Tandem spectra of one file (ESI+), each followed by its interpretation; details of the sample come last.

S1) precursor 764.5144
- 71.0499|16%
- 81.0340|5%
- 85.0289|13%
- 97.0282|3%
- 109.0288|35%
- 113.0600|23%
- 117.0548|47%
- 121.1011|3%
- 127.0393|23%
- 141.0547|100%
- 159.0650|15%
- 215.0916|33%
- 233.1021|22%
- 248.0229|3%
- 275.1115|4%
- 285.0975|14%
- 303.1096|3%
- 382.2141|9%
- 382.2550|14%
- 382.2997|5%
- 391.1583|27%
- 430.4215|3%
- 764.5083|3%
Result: Fragments with one fitting formula: 117.0548 C5H9O3+, 85.0289 C4H5O2+. No formula scored well. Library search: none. Elutes at 6.6 min.

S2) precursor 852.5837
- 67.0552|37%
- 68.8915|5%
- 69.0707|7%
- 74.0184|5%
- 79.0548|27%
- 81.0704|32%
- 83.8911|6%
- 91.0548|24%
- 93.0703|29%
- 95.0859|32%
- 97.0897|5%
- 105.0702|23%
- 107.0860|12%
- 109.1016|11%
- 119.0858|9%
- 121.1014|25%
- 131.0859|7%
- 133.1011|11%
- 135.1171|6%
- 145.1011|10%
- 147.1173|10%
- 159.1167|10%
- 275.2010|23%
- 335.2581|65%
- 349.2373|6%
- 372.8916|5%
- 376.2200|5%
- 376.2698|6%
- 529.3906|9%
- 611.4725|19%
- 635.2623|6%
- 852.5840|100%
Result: Fragments with one fitting formula: 147.1173 C11H15+, 145.1011 C11H13+, 135.1171 C10H15+, 133.1011 C10H13+, 131.0859 C10H11+, 121.1014 C9H13+, 119.0858 C9H11+, 109.1016 C8H13+, 107.0860 C8H11+, 105.0702 C8H9+, 95.0859 C7H11+, 93.0703 C7H9+, 91.0548 C7H7+, 81.0704 C6H9+, 79.0548 C6H7+, 69.0707 C5H9+, 67.0552 C5H7+. Commonly read as 91.0548 (benzyl or tropylium), though other structures fit. No formula scored well. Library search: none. Elutes at 6.5 min.

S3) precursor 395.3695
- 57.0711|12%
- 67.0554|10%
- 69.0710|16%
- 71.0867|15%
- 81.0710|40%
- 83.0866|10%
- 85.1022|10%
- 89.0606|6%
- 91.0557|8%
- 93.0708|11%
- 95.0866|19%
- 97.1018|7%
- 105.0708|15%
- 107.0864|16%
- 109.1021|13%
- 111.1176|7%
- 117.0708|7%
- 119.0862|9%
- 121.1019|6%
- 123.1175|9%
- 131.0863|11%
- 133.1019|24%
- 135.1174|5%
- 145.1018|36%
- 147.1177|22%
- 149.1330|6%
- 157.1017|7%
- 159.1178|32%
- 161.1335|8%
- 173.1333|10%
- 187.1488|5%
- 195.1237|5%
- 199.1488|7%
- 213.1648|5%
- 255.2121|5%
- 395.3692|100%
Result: C29H47+; most likely C29H50O2 as [M+H-2H2O]+. No structure assigned. Confidence 0.86. Elutes at 6.4 min.
Peak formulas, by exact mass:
  57.0711 C4H9+
  67.0554 C5H7+
  69.0710 C5H9+
  71.0867 C5H11+
  81.0710 C6H9+
  83.0866 C6H11+
  85.1022 C6H13+
  91.0557 C7H7+
  93.0708 C7H9+
  95.0866 C7H11+
  97.1018 C7H13+
  105.0708 C8H9+
  107.0864 C8H11+
  109.1021 C8H13+
  111.1176 C8H15+
  117.0708 C9H9+
  119.0862 C9H11+
  121.1019 C9H13+
  123.1175 C9H15+
  131.0863 C10H11+
  133.1019 C10H13+
  135.1174 C10H15+
  145.1018 C11H13+
  147.1177 C11H15+
  149.1330 C11H17+
  157.1017 C12H13+
  159.1178 C12H15+
  161.1335 C12H17+
  173.1333 C13H17+
  187.1488 C14H19+
  199.1488 C15H19+
  213.1648 C16H21+
  255.2121 C19H27+
  395.3692 precursor

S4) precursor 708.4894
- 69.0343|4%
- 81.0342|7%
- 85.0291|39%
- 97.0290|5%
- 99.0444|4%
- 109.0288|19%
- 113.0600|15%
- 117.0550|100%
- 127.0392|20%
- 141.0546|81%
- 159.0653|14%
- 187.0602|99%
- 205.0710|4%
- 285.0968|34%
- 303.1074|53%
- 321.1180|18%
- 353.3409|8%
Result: Fragments with one fitting formula: 117.0550 C5H9O3+, 85.0291 C4H5O2+. No formula scored well. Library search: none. Elutes at 6.5 min.

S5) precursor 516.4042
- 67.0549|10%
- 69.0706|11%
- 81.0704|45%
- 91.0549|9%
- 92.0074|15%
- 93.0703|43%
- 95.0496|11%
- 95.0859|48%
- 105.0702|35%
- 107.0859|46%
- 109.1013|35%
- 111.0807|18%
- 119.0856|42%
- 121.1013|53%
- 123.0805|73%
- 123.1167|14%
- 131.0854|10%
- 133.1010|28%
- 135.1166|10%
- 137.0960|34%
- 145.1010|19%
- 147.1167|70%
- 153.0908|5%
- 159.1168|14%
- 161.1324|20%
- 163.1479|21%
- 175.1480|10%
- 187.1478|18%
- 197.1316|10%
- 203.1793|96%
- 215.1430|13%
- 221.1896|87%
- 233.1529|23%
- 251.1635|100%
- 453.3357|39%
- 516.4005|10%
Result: C32H54NO4+; most likely C32H50O4 as [M+NH4]+. No structure assigned. Confidence 0.83. Elutes at 6.1 min.
Peak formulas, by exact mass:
  67.0549 C5H7+
  69.0706 C5H9+
  81.0704 C6H9+
  91.0549 C7H7+
  93.0703 C7H9+
  95.0496 C6H7O+
  95.0859 C7H11+
  105.0702 C8H9+
  107.0859 C8H11+
  109.1013 C8H13+
  111.0807 C7H11O+
  119.0856 C9H11+
  121.1013 C9H13+
  123.0805 C8H11O+
  123.1167 C9H15+
  131.0854 C10H11+
  133.1010 C10H13+
  135.1166 C10H15+
  137.0960 C9H13O+
  145.1010 C11H13+
  147.1167 C11H15+
  153.0908 C9H13O2+
  159.1168 C12H15+
  161.1324 C12H17+
  163.1479 C12H19+
  175.1480 C13H19+
  187.1478 C14H19+
  197.1316 C15H17+
  203.1793 C15H23+
  215.1430 C15H19O+
  221.1896 C15H25O+
  233.1529 C15H21O2+
  251.1635 C15H23O3+
  453.3357 C30H45O3+ loss of C2H9NO
  516.4005 precursor

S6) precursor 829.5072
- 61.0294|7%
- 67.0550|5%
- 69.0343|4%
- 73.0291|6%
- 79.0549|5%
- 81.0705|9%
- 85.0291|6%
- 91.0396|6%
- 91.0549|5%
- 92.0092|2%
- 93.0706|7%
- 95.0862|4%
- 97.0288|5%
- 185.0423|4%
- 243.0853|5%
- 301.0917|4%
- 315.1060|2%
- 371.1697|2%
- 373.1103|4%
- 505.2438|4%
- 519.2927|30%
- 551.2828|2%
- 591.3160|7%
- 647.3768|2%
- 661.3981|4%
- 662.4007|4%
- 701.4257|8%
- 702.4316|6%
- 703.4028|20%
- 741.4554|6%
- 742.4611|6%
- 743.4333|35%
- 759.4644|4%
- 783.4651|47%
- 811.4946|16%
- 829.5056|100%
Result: Precursor loses H2O to 811.4946, C2H6O to 783.4651. Fragments with one fitting formula: 95.0862 C7H11+, 93.0706 C7H9+, 91.0549 C7H7+, 91.0396 C3H7O3+, 85.0291 C4H5O2+, 81.0705 C6H9+, 79.0549 C6H7+, 73.0291 C3H5O2+, 69.0343 C4H5O+, 67.0550 C5H7+, 61.0294 C2H5O2+. No formula scored well. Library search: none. Elutes at 6.5 min.

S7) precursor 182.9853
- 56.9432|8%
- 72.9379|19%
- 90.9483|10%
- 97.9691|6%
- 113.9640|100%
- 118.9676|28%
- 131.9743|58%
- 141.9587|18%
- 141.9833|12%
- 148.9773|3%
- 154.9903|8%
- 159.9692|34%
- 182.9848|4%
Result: Reads as inorganic or metal-containing ion. Confidence 0.80. Elutes at 6.4 min.

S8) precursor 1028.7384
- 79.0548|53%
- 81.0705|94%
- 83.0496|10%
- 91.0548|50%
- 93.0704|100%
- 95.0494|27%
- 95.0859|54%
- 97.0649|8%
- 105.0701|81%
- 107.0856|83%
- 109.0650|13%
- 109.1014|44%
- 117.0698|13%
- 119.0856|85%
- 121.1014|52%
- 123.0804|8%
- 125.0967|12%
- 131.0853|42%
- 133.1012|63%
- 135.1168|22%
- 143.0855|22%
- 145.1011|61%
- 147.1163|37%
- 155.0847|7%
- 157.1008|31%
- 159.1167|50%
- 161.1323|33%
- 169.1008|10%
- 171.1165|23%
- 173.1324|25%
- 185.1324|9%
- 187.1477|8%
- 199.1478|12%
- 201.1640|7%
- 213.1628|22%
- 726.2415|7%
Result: Fragments with one fitting formula: 145.1011 C11H13+, 143.0855 C11H11+, 135.1168 C10H15+, 133.1012 C10H13+, 121.1014 C9H13+, 119.0856 C9H11+, 117.0698 C9H9+, 109.1014 C8H13+, 107.0856 C8H11+, 105.0701 C8H9+, 95.0859 C7H11+, 93.0704 C7H9+, 91.0548 C7H7+, 81.0705 C6H9+, 79.0548 C6H7+. Commonly read as 91.0548 (benzyl or tropylium), though other structures fit. No formula scored well. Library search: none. Elutes at 6.1 min.

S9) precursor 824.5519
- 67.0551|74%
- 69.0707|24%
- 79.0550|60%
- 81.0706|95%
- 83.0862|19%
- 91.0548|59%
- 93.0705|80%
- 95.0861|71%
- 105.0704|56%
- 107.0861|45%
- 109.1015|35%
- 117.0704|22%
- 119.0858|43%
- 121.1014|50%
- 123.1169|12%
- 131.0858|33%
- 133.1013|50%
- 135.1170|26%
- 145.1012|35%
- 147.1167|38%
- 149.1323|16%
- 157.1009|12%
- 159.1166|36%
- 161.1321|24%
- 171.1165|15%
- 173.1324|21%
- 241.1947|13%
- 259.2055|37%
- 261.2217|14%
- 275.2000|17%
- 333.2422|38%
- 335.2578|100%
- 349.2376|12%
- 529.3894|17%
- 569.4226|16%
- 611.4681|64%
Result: Fragments with one fitting formula: 145.1012 C11H13+, 135.1170 C10H15+, 133.1013 C10H13+, 131.0858 C10H11+, 123.1169 C9H15+, 121.1014 C9H13+, 119.0858 C9H11+, 117.0704 C9H9+, 109.1015 C8H13+, 107.0861 C8H11+, 105.0704 C8H9+, 95.0861 C7H11+, 93.0705 C7H9+, 91.0548 C7H7+, 83.0862 C6H11+, 81.0706 C6H9+, 79.0550 C6H7+, 69.0707 C5H9+, 67.0551 C5H7+. Commonly read as 91.0548 (benzyl or tropylium), though other structures fit. No formula scored well. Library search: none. Elutes at 6.5 min.

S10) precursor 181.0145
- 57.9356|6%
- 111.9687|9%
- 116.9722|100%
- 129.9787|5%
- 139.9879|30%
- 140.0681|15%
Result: Reads as inorganic or metal-containing ion. Confidence 0.80. Elutes at 6.6 min.

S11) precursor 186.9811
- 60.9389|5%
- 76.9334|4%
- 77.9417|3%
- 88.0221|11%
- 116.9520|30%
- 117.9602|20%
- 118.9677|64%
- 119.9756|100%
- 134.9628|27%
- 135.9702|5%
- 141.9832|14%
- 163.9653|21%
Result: Reads as inorganic or metal-containing ion. Confidence 0.80. Elutes at 6.6 min.

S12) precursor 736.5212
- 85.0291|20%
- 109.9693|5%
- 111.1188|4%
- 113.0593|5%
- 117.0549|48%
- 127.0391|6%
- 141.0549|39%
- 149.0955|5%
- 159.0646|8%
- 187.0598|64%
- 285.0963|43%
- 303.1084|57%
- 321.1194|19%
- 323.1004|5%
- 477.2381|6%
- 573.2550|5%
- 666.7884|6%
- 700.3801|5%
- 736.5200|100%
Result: Fragments with one fitting formula: 117.0549 C5H9O3+, 85.0291 C4H5O2+. No formula scored well. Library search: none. Elutes at 6.6 min.

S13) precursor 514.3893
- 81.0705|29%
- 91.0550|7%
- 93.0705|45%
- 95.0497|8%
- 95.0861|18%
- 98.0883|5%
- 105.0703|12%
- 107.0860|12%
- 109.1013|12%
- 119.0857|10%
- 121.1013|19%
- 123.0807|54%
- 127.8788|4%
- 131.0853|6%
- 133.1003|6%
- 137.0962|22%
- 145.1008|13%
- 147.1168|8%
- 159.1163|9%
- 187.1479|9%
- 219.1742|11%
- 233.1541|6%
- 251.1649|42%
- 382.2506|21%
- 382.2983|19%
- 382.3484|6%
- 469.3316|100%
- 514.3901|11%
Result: Ion formula probably C32H52NO4+. Confidence 0.80. Elutes at 6.6 min.
Peak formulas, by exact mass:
  81.0705 C6H9+
  91.0550 C7H7+
  93.0705 C7H9+
  95.0497 C6H7O+
  95.0861 C7H11+
  105.0703 C8H9+
  107.0860 C8H11+
  109.1013 C8H13+
  119.0857 C9H11+
  121.1013 C9H13+
  123.0807 C8H11O+
  131.0853 C10H11+
  133.1003 C10H13+
  137.0962 C9H13O+
  145.1008 C11H13+
  147.1168 C11H15+
  159.1163 C12H15+
  187.1479 C14H19+
  219.1742 C15H23O+
  233.1541 C15H21O2+
  251.1649 C15H23O3+
  382.2506 C25H34O3+•
  382.2983 C22H40NO4+
  382.3484 C27H44N+
  469.3316 C30H45O4+ loss of C2H7N
  514.3901 precursor

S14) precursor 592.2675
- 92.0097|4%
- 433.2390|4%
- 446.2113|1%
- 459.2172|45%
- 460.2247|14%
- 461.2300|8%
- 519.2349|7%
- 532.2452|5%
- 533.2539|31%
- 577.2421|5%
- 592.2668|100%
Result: Precursor loses C2H4O2 to 532.2452, C5H8O4 to 460.2247. No formula scored well. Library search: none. Elutes at 6.1 min.

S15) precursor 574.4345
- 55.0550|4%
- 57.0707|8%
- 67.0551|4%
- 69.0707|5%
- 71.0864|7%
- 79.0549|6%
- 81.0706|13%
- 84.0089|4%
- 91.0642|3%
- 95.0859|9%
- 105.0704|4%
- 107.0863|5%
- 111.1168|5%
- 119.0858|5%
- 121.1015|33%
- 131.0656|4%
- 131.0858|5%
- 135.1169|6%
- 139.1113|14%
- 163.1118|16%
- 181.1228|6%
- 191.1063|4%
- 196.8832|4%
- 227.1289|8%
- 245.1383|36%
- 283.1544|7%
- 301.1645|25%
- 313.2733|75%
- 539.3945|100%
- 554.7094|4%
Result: Ion formula probably C31H60NO8+. Elutes at 6.4 min.
Peak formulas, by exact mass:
  55.0550 C4H7+
  57.0707 C4H9+
  69.0707 C5H9+
  71.0864 C5H11+
  79.0549 C6H7+
  81.0706 C6H9+
  95.0859 C7H11+
  107.0863 C8H11+
  111.1168 C8H15+
  119.0858 C9H11+
  121.1015 C9H13+
  131.0858 C10H11+
  135.1169 C10H15+
  139.1113 C9H15O+
  163.1118 C11H15O+
  181.1228 C11H17O2+
  191.1063 C12H15O2+
  227.1289 C12H19O4+
  245.1383 C12H21O5+
  283.1544 C15H23O5+
  301.1645 C15H25O6+
  313.2733 C19H37O3+
  539.3945 C31H55O7+ loss of H2O + NH3

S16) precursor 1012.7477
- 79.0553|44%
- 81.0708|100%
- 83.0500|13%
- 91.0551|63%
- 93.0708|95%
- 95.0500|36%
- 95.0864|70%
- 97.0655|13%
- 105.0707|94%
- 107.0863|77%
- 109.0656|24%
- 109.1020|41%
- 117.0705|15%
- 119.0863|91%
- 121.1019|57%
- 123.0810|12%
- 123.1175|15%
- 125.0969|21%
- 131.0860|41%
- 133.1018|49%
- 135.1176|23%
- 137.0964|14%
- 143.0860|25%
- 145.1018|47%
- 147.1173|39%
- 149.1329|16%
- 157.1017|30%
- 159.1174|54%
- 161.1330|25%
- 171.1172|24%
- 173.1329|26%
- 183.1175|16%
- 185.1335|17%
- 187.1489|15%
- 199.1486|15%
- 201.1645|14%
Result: Fragments with one fitting formula: 173.1329 C13H17+, 171.1172 C13H15+, 161.1330 C12H17+, 159.1174 C12H15+, 157.1017 C12H13+, 149.1329 C11H17+, 147.1173 C11H15+, 145.1018 C11H13+, 143.0860 C11H11+, 135.1176 C10H15+, 133.1018 C10H13+, 131.0860 C10H11+, 123.1175 C9H15+, 121.1019 C9H13+, 119.0863 C9H11+, 117.0705 C9H9+, 109.1020 C8H13+, 107.0863 C8H11+, 105.0707 C8H9+, 95.0864 C7H11+, 95.0500 C6H7O+, 93.0708 C7H9+, 91.0551 C7H7+, 83.0500 C5H7O+, 81.0708 C6H9+, 79.0553 C6H7+. Commonly read as 91.0551 (benzyl or tropylium), though other structures fit. No formula scored well. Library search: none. Elutes at 6.3 min.

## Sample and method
Sample origin: Globba schomburgkii
MS platform: Q Exactive
Extract: ethyl acetate (100%)
Material: leaves
Method: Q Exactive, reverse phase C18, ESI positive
Dataset: sdiv ecometabolomics toydataset
Tags: ecometabolomics
